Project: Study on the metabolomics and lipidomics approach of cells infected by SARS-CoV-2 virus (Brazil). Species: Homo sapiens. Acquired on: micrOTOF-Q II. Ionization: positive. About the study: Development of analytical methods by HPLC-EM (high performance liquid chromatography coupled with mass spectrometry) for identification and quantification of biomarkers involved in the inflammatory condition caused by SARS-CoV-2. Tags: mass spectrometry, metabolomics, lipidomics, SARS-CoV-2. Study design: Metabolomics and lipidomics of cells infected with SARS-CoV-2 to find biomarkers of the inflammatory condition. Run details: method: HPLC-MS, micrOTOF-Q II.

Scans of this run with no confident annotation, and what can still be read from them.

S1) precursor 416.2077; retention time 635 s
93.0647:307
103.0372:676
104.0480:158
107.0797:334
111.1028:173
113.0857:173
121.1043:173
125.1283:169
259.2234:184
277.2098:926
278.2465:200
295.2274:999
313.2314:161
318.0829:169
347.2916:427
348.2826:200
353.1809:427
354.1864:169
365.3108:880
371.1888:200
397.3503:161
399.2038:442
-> Losses from the precursor: CH3NO to 371.1888. Small ions: 103.0372 C4H7O3+. No formula scored well. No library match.

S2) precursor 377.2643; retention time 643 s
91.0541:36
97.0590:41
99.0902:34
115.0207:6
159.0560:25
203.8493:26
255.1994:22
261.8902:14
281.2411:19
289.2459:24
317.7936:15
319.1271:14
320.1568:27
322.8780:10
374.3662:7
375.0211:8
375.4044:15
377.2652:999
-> Small ions: 99.0902 C5H11N2+, 91.0541 C7H7+. No formula scored well. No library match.

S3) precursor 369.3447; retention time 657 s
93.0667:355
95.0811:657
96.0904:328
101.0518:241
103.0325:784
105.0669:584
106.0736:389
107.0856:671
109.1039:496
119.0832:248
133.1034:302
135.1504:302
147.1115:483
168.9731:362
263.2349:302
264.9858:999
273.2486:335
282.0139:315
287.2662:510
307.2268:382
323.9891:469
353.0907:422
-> Small ions: 147.1115 C6H15N2O2+, 107.0856 C8H11+. No formula scored well. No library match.

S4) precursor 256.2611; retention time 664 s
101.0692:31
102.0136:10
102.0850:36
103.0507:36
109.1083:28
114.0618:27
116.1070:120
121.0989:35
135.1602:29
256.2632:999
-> Best ion formula, uncertain: C16H34NO+.

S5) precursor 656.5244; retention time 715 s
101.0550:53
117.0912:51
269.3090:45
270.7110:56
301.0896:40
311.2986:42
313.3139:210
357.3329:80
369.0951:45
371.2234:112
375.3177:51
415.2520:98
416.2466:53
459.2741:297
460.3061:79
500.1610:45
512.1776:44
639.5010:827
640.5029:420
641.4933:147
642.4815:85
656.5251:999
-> Losses from the precursor: NH3 to 639.5010. Small ions: 117.0912 C6H13O2+. No formula scored well. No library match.

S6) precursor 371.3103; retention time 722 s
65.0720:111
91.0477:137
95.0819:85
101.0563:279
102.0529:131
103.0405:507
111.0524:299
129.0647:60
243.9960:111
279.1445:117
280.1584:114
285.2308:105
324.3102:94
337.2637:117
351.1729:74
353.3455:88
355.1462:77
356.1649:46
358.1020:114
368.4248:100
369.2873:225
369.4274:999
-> Best ion formula, uncertain: C22H43O4+. A better scan would help confirm this. Some main peaks are unassigned, so the spectrum may be mixed.

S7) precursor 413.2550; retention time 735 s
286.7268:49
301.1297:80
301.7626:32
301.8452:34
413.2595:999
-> Best ion formula, uncertain: C28H33N2O+.

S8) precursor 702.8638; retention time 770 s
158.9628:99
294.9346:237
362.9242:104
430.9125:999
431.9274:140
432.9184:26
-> Probably not a sample metabolite as such: salt cluster ion, C10H10O20Na11+.

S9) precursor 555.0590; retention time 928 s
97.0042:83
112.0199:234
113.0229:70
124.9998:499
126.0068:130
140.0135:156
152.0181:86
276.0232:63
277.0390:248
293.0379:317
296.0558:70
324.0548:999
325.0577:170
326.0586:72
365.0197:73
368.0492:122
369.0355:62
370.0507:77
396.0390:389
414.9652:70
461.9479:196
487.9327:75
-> Best ion formula, uncertain: C17H19N10O6S3+.
